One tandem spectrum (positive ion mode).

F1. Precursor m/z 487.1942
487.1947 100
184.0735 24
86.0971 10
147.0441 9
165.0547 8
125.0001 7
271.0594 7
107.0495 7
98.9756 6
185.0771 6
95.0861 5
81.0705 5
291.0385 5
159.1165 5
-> Fragments with one fitting formula: 107.0495 C7H7O+, 95.0861 C7H11+, 81.0705 C6H9+. Formula: undetermined. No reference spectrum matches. Collision energy 27.5.
